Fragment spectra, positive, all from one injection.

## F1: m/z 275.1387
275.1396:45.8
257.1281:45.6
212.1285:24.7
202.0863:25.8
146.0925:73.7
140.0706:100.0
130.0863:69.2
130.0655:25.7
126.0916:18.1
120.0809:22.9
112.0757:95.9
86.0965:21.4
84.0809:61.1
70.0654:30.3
Likely formula C15H18N2O3 ([M+H]+, ion C15H19N2O3+). RT = 2.5 min.
Chance of each structure for C15H18N2O3 [M+H]+: O=C(O)CCCCNCC(=O)c1c[nH]c2ccccc12 (in silico), p=10% | other, p=90%
Peaks: m/z 275.1396 precursor | m/z 257.1281 C15H17N2O2+ loss of H2O | m/z 202.0863 C12H12NO2+ loss of C3H7NO | m/z 140.0706 C7H10NO2+ | m/z 130.0863 C6H12NO2+ | m/z 130.0655 C9H8N+ | m/z 126.0916 C7H12NO+ | m/z 120.0809 C8H10N+ | m/z 112.0757 C6H10NO+ | m/z 86.0965 C5H12N+ | m/z 84.0809 C5H10N+ | m/z 70.0654 C4H8N+

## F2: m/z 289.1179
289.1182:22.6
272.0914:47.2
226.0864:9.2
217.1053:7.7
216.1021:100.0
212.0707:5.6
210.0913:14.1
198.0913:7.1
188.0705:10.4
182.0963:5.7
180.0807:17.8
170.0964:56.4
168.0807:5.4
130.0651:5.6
[M+H]+ of C15H16N2O4; best candidate, uncertain: O=C(O)CCC1NC(C(=O)O)Cc2c1[nH]c1ccccc21. Likely class: Harmala alkaloids. RT = 2.2 min.
Chance of each structure for C15H16N2O4 [M+H]+: O=C(O)CCC1NC(C(=O)O)Cc2c1[nH]c1ccccc21, p=59% | O=C(O)CCC1(C(=O)O)NCCc2c1[nH]c1ccccc21, p=4% | other, p=37%
Peaks: m/z 289.1182 precursor | m/z 272.0914 C15H14NO4+ loss of NH3 | m/z 226.0864 C14H12NO2+ loss of CH5NO2 | m/z 216.1021 C13H14NO2+ loss of C2H3NO2 | m/z 212.0707 C13H10NO2+ loss of C2H7NO2 | m/z 210.0913 C14H12NO+ loss of CH5NO3 | m/z 198.0913 C13H12NO+ loss of C2H5NO3 | m/z 188.0705 C11H10NO2+ | m/z 182.0963 C13H12N+ | m/z 180.0807 C13H10N+ | m/z 170.0964 C12H12N+ | m/z 168.0807 C12H10N+ | m/z 130.0651 C9H8N+

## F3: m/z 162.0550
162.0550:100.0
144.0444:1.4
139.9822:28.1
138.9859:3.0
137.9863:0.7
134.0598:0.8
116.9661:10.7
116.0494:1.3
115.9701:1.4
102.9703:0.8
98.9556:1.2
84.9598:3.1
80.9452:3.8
Probably not a sample metabolite as such: magnesium adduct ion, MgC3H12N3OS+. RT = 2.3 min

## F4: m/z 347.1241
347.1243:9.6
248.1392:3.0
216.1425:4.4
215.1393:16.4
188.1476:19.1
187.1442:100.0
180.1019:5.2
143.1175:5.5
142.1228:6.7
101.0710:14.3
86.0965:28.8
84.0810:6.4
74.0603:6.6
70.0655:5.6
Fragments with one fitting formula: 142.1228 C8H16NO+, 101.0710 C4H9N2O+, 86.0965 C5H12N+, 84.0810 C5H10N+, 74.0603 C3H8NO+, 70.0655 C4H8N+. Possible markers: 86.0965 (leucine or isoleucine immonium). RT = 2.5 min

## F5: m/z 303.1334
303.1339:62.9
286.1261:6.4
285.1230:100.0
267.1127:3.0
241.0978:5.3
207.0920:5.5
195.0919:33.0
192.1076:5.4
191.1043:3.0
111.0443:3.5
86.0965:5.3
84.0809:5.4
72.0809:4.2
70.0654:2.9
[M+H]+ of C16H18N2O4; best candidate, uncertain: Aspergillspin B, OCC(O)C(O)CC(O)c1nccc2c1[nH]c1ccccc12. RT = 2.2 min.
Chance of each structure for C16H18N2O4 [M+H]+: Aspergillspin B, OCC(O)C(O)CC(O)c1nccc2c1[nH]c1ccccc12, p=65% | other, p=35%
Peaks: m/z 303.1339 precursor | m/z 285.1230 C16H17N2O3+ loss of H2O | m/z 241.0978 C14H13N2O2+ loss of C2H6O2 | m/z 207.0920 C14H11N2+ loss of C2H8O4 | m/z 195.0919 C13H11N2+ | m/z 86.0965 C5H12N+ | m/z 84.0809 C5H10N+ | m/z 72.0809 C4H10N+

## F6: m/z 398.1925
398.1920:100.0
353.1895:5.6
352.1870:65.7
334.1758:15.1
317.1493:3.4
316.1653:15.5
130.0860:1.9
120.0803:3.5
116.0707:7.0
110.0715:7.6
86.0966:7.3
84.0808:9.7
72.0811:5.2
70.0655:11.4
Tentative composition C18H28N3O7+. RT = 2.2 min.
Peaks: m/z 398.1920 precursor | m/z 352.1870 C17H26N3O5+ loss of CH2O2 | m/z 334.1758 C17H24N3O4+ loss of CH2O2 + H2O | m/z 317.1493 C17H21N2O4+ loss of CH7NO3 | m/z 316.1653 C17H22N3O3+ loss of CH6O4 | m/z 120.0803 C8H10N+ | m/z 116.0707 C5H10NO2+ | m/z 110.0715 C5H8N3+ | m/z 86.0966 C5H12N+ | m/z 84.0808 C5H10N+ | m/z 72.0811 C4H10N+ | m/z 70.0655 C4H8N+

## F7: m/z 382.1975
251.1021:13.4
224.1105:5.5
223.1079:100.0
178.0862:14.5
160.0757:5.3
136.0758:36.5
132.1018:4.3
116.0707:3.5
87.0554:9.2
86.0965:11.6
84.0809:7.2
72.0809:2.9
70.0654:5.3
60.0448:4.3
[M+H]+ of C18H27N3O6; a weak lead is Ser-Tyr-Ile, CCC(C)C(NC(=O)C(Cc1ccc(O)cc1)NC(=O)C(N)CO)C(=O)O or something close to it. Likely class: Polypeptides. RT = 2.4 min.
Chance of each structure for C18H27N3O6 [M+H]+: Ser-Tyr-Ile, CCC(C)C(NC(=O)C(Cc1ccc(O)cc1)NC(=O)C(N)CO)C(=O)O, p=18% | Ser-Tyr-Leu, CC(C)CC(NC(=O)C(Cc1ccc(O)cc1)NC(=O)C(N)CO)C(=O)O, p=13% | other, p=69%
Peaks: m/z 251.1021 C12H15N2O4+ | m/z 223.1079 C11H15N2O3+ | m/z 178.0862 C10H12NO2+ | m/z 160.0757 C10H10NO+ | m/z 136.0758 C8H10NO+ | m/z 132.1018 C6H14NO2+ | m/z 87.0554 C3H7N2O+ | m/z 86.0965 C5H12N+ | m/z 84.0809 C5H10N+ | m/z 70.0654 C4H8N+ | m/z 60.0448 C2H6NO+

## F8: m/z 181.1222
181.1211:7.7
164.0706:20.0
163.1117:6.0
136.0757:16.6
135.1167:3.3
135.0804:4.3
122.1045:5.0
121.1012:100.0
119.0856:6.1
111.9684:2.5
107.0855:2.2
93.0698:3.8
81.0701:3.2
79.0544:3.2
Likely formula C11H16O2 ([M+H]+, ion C11H17O2+). RT = 2.7 min.
Peaks: m/z 181.1211 precursor | m/z 163.1117 C11H15O+ loss of H2O | m/z 135.0804 C9H11O+ loss of C2H6O | m/z 121.1012 C9H13+ loss of C2H4O2 | m/z 119.0856 C9H11+ loss of C2H6O2

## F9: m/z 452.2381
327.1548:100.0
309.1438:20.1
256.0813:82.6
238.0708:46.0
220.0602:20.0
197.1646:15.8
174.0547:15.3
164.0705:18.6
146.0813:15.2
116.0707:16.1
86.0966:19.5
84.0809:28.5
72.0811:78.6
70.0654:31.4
Tentative composition C22H34N3O7+. RT = 2.4 min.
Peaks: m/z 327.1548 C15H23N2O6+ | m/z 309.1438 C15H21N2O5+ | m/z 256.0813 C11H14NO6+ | m/z 238.0708 C11H12NO5+ | m/z 220.0602 C11H10NO4+ | m/z 197.1646 C11H21N2O+ | m/z 174.0547 C10H8NO2+ | m/z 164.0705 C9H10NO2+ | m/z 146.0813 C6H12NO3+ | m/z 116.0707 C5H10NO2+ | m/z 86.0966 C5H12N+ | m/z 84.0809 C5H10N+ | m/z 72.0811 C4H10N+ | m/z 70.0654 C4H8N+

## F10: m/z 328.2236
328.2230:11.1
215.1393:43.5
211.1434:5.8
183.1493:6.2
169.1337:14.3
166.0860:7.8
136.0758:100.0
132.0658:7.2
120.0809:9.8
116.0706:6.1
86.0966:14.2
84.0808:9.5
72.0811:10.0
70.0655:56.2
[M+H]+ of C16H29N3O4; a weak lead is Ile-Pro-Val, CCC(C)C(N)C(=O)N1CCCC1C(=O)NC(C(=O)O)C(C)C or something close to it. RT = 2.4 min.
Peaks: m/z 328.2230 precursor | m/z 215.1393 C10H19N2O3+ | m/z 211.1434 C11H19N2O2+ | m/z 183.1493 C10H19N2O+ | m/z 169.1337 C9H17N2O+ | m/z 166.0860 C9H12NO2+ | m/z 136.0758 C8H10NO+ | m/z 132.0658 C5H10NO3+ | m/z 120.0809 C8H10N+ | m/z 116.0706 C5H10NO2+ | m/z 86.0966 C5H12N+ | m/z 84.0808 C5H10N+ | m/z 72.0811 C4H10N+ | m/z 70.0655 C4H8N+

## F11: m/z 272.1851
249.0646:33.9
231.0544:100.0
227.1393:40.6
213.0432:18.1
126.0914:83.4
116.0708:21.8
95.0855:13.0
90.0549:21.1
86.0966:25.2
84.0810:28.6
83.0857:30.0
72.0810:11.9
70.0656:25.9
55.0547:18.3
Tentative composition C14H26NO4+. Another ion of the same compound would help confirm this. RT = 2.7 min.
Peaks: m/z 126.0914 C7H12NO+ | m/z 116.0708 C5H10NO2+ | m/z 95.0855 C7H11+ | m/z 90.0549 C3H8NO2+ | m/z 86.0966 C5H12N+ | m/z 84.0810 C5H10N+ | m/z 83.0857 C6H11+ | m/z 72.0810 C4H10N+ | m/z 70.0656 C4H8N+ | m/z 55.0547 C4H7+

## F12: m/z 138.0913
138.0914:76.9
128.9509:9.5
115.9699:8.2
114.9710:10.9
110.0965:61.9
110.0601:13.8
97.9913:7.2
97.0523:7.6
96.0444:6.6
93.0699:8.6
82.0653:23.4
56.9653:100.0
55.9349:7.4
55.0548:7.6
Tentative composition C8H12NO+. RT = 2.5 min

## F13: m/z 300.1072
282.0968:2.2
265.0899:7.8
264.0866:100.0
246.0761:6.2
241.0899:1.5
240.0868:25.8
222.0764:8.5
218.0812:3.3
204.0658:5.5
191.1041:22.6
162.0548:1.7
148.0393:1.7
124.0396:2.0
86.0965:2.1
Likely formula C13H17NO7 ([M+H]+, ion C13H18NO7+). RT = 2.2 min.
Peaks: m/z 264.0866 C13H14NO5+ loss of 2 H2O | m/z 246.0761 C13H12NO4+ loss of 3 H2O | m/z 240.0868 C11H14NO5+ loss of C2H4O2 | m/z 222.0764 C11H12NO4+ loss of C2H6O3 | m/z 204.0658 C11H10NO3+ loss of C2H8O4

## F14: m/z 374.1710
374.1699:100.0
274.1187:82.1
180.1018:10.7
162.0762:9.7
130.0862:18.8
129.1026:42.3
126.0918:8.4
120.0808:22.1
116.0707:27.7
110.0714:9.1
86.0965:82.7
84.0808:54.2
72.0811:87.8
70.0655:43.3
Tentative formulas, best first: C19H24N3O5+ (98% of fragment height). If right, neutral C19H23N3O5, [M+H]+. Under C19H24N3O5+: fragments: 274.1187 C14H16N3O3+, 180.1018 C10H14NO2+, 162.0762 C6H12NO4+, 130.0862 C6H12NO2+, 129.1026 C6H13N2O+, 126.0918 C7H12NO+, 120.0808 C8H10N+, 116.0707 C5H10NO2+, 110.0714 C5H8N3+, 86.0965 C5H12N+, 84.0808 C5H10N+, 72.0811 C4H10N+, 70.0655 C4H8N+. RT = 2.3 min

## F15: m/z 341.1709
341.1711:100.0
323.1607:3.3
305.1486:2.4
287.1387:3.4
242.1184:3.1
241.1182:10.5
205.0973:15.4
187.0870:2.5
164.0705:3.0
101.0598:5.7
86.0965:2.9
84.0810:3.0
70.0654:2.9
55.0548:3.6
Likely formula C16H24N2O6 ([M+H]+, ion C16H25N2O6+). RT = 2.2 min.
Peaks: m/z 341.1711 precursor | m/z 323.1607 C16H23N2O5+ loss of H2O | m/z 305.1486 C16H21N2O4+ loss of 2 H2O | m/z 287.1387 C16H19N2O3+ loss of 3 H2O | m/z 242.1184 C15H16NO2+ loss of CH9NO4 | m/z 241.1182 C11H17N2O4+ | m/z 205.0973 C11H13N2O2+ | m/z 187.0870 C11H11N2O+ | m/z 164.0705 C9H10NO2+ | m/z 101.0598 C5H9O2+ | m/z 86.0965 C5H12N+ | m/z 84.0810 C5H10N+ | m/z 70.0654 C4H8N+ | m/z 55.0548 C4H7+

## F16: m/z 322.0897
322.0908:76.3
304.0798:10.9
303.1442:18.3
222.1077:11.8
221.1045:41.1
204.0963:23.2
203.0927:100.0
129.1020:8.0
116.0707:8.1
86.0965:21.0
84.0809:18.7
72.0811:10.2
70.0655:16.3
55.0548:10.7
Likely formula C13H17NO7 ([M+Na]+, ion C13H17NNaO7+). Another ion of the same compound would help confirm this. RT = 2.2 min.
Peaks: m/z 322.0908 precursor | m/z 304.0798 C13H15NNaO6+ loss of H2O | m/z 221.1045 C12H15NO3+• | m/z 203.0927 C10H14NNaO2+• | m/z 116.0707 C5H10NO2+ | m/z 86.0965 C5H12N+ | m/z 84.0809 C5H10N+ | m/z 72.0811 C4H10N+ | m/z 70.0655 C4H8N+ | m/z 55.0548 C4H7+

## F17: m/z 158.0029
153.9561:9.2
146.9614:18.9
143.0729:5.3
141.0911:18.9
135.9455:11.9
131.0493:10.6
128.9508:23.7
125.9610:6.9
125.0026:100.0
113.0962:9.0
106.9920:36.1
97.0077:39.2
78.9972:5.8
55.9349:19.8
No annotation. RT = 2.2 min

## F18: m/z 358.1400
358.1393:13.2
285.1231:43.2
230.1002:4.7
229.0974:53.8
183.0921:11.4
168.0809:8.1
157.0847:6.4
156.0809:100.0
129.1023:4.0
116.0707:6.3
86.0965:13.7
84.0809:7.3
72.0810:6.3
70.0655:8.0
Tentative composition C18H20N3O5+. RT = 2.1 min.
Peaks: m/z 358.1393 precursor | m/z 285.1231 C16H17N2O3+ loss of C2H3NO2 | m/z 229.0974 C13H13N2O2+ | m/z 183.0921 C12H11N2+ | m/z 168.0809 C12H10N+ | m/z 156.0809 C11H10N+ | m/z 129.1023 C6H13N2O+ | m/z 116.0707 C5H10NO2+ | m/z 86.0965 C5H12N+ | m/z 84.0809 C5H10N+ | m/z 72.0810 C4H10N+ | m/z 70.0655 C4H8N+

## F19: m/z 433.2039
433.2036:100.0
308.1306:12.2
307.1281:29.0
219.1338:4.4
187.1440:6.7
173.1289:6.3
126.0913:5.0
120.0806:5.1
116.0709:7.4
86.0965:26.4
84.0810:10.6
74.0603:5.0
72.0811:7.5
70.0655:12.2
Fragments with one fitting formula: 126.0913 C7H12NO+, 120.0806 C8H10N+, 116.0709 C5H10NO2+, 86.0965 C5H12N+, 84.0810 C5H10N+, 74.0603 C3H8NO+, 72.0811 C4H10N+, 70.0655 C4H8N+. Possible markers: 120.0806 (phenylalanine immonium), 86.0965 (leucine or isoleucine immonium), 84.0810 (lysine or pipecolate immonium). RT = 2.4 min

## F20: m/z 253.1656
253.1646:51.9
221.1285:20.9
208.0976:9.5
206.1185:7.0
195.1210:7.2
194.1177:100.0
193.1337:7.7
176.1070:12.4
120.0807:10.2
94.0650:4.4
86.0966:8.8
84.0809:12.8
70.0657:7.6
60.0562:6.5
Tentative composition C12H21N4O2+. RT = 2.4 min.
Peaks: m/z 253.1646 precursor | m/z 194.1177 C11H16NO2+ loss of CH5N3 | m/z 193.1337 C11H17N2O+ loss of CH4N2O | m/z 176.1070 C11H14NO+ loss of CH7N3O | m/z 120.0807 C8H10N+ | m/z 94.0650 C6H8N+ | m/z 86.0966 C5H12N+ | m/z 84.0809 C5H10N+ | m/z 70.0657 C4H8N+

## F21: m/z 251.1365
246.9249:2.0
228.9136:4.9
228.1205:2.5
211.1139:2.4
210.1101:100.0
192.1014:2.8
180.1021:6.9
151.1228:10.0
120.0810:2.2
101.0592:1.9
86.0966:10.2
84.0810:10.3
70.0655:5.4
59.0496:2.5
Tentative composition C11H20N2NaO3+. The call may need more than this one scan. RT = 2.1 min.
Peaks: m/z 210.1101 C9H17NNaO3+ loss of C2H3N | m/z 180.1021 C10H14NO2+ loss of CH6NNaO | m/z 151.1228 C9H15N2+ | m/z 86.0966 C5H12N+ | m/z 84.0810 C5H10N+ | m/z 70.0655 C4H8N+

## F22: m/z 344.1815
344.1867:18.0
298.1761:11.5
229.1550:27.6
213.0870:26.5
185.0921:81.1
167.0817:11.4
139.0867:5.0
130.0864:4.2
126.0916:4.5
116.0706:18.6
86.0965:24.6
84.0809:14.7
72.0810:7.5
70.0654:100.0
[M+H]+ of C15H25N3O6; a weak lead is Asp-Pro-Ile, CCC(C)C(NC(=O)C1CCCN1C(=O)C(N)CC(=O)O)C(=O)O or something close to it. RT = 2.5 min.
Chance of each structure for C15H25N3O6 [M+H]+: Asp-Pro-Ile, CCC(C)C(NC(=O)C1CCCN1C(=O)C(N)CC(=O)O)C(=O)O, p=25% | Asp-Pro-Leu, CC(C)CC(NC(=O)C1CCCN1C(=O)C(N)CC(=O)O)C(=O)O, p=5% | Asp-Ile-Pro, CCC(C)C(NC(=O)C(N)CC(=O)O)C(=O)N1CCCC1C(=O)O, p=4% | Pro-Asp-Ile, CCC(C)C(NC(=O)C(CC(=O)O)NC(=O)C1CCCN1)C(=O)O, p=3% | other, p=63%
Peaks: m/z 298.1761 C14H24N3O4+ loss of CH2O2 | m/z 229.1550 C11H21N2O3+ | m/z 213.0870 C9H13N2O4+ | m/z 185.0921 C8H13N2O3+ | m/z 167.0817 C8H11N2O2+ | m/z 139.0867 C7H11N2O+ | m/z 130.0864 C6H12NO2+ | m/z 126.0916 C7H12NO+ | m/z 116.0706 C5H10NO2+ | m/z 86.0965 C5H12N+ | m/z 84.0809 C5H10N+ | m/z 72.0810 C4H10N+ | m/z 70.0654 C4H8N+

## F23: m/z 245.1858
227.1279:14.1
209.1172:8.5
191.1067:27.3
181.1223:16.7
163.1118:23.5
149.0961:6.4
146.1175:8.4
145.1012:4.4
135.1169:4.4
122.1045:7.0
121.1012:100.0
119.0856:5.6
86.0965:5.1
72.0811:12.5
Likely formula C12H24N2O3 ([M+H]+, ion C12H25N2O3+). Likely class: Carboxylic acids and derivatives. This scan alone may not settle the call. RT = 2.7 min.
Peaks: m/z 181.1223 C11H17O2+ loss of CH8N2O | m/z 163.1118 C11H15O+ loss of CH10N2O2 | m/z 149.0961 C10H13O+ loss of C2H12N2O2 | m/z 146.1175 C7H16NO2+ loss of C5H9NO | m/z 145.1012 C11H13+ | m/z 135.1169 C10H15+ | m/z 121.1012 C9H13+ | m/z 119.0856 C9H11+ | m/z 86.0965 C5H12N+ | m/z 72.0811 C4H10N+

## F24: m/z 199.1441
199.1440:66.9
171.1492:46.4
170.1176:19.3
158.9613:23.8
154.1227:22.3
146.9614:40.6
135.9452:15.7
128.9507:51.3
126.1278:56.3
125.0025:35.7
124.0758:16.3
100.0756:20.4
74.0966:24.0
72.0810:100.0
[M+H]+ of C10H18N2O2; a weak lead is 3,6-Diisopropylpiperazine-2,5-dione, CC(C)C1NC(=O)C(C(C)C)NC1=O or something close to it. RT = 2.5 min.
Chance of each structure for C10H18N2O2 [M+H]+: 3,6-Diisopropylpiperazine-2,5-dione, CC(C)C1NC(=O)C(C(C)C)NC1=O, p=32% | other, p=68%
Peaks: m/z 199.1440 precursor | m/z 171.1492 C9H19N2O+ loss of CO | m/z 170.1176 C9H16NO2+ loss of CH3N | m/z 154.1227 C9H16NO+ loss of CH3NO | m/z 126.1278 C8H16N+ loss of C2H3NO2 | m/z 124.0758 C7H10NO+ loss of C3H9NO | m/z 100.0756 C5H10NO+ loss of C5H9NO | m/z 74.0966 C4H12N+ | m/z 72.0810 C4H10N+

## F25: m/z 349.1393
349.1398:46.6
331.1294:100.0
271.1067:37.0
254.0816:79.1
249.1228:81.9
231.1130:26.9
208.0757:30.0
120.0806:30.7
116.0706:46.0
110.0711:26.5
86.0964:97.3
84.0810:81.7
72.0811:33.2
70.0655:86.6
Tentative formulas, best first: C17H21N2O6+ (93% of fragment height). If right, neutral C17H20N2O6, [M+H]+. Under C17H21N2O6+: assigned ions: 331.1294 C17H19N2O5+, 271.1067 C15H15N2O3+, 254.0816 C15H12NO3+, 249.1228 C13H17N2O3+, 231.1130 C13H15N2O2+, 208.0757 C14H10NO+, 120.0806 C8H10N+, 116.0706 C5H10NO2+, 86.0964 C5H12N+, 84.0810 C5H10N+, 72.0811 C4H10N+, 70.0655 C4H8N+. Neutral losses: H2O to 331.1294. RT = 2.4 min

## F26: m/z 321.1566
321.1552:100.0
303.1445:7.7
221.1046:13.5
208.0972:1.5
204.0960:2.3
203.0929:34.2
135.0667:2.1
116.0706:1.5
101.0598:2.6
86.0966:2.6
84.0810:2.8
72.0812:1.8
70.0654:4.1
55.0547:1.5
Tentative formulas, best first: C15H21N4O4+ (88% of fragment height). Fragments with one fitting formula: 101.0598 C5H9O2+, 86.0966 C5H12N+, 84.0810 C5H10N+, 72.0812 C4H10N+, 70.0654 C4H8N+. RT = 2.2 min

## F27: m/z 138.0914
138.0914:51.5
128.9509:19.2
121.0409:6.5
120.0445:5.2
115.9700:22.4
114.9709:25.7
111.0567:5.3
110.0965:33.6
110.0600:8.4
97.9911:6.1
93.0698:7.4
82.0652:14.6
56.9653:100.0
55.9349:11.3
Tentative composition C8H12NO+. Much of the strong signal is not assigned to this ion. RT = 2.2 min

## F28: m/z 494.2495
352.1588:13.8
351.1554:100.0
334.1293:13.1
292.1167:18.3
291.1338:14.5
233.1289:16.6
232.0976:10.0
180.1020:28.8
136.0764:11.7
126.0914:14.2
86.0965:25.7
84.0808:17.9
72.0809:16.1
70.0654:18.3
Tentative composition C24H36N3O8+. RT = 2.6 min.
Peaks: m/z 351.1554 C17H23N2O6+ | m/z 334.1293 C17H20NO6+ | m/z 292.1167 C15H18NO5+ | m/z 291.1338 C15H19N2O4+ | m/z 233.1289 C13H17N2O2+ | m/z 232.0976 C13H14NO3+ | m/z 180.1020 C10H14NO2+ | m/z 136.0764 C8H10NO+ | m/z 126.0914 C7H12NO+ | m/z 86.0965 C5H12N+ | m/z 84.0808 C5H10N+ | m/z 72.0809 C4H10N+ | m/z 70.0654 C4H8N+

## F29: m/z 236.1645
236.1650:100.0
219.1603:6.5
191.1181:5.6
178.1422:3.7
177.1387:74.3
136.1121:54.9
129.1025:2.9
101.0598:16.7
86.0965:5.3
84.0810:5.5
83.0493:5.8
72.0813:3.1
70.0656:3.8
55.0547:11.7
Composition C14H22NO2+; not identified further. RT = 2.4 min.
Peaks: m/z 236.1650 precursor | m/z 136.1121 C9H14N+ | m/z 101.0598 C5H9O2+ | m/z 86.0965 C5H12N+ | m/z 84.0810 C5H10N+ | m/z 83.0493 C5H7O+ | m/z 72.0813 C4H10N+ | m/z 70.0656 C4H8N+ | m/z 55.0547 C4H7+

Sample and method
Sample origin: Homo sapiens
MS platform: Q Exactive
Sample metadata: treatment: stored dry (no buffer); material: stool; method: C18 RP UHPLC positive, Q Exactive
Dataset: Neurogerm Core buffer-stored samples.
MassIVE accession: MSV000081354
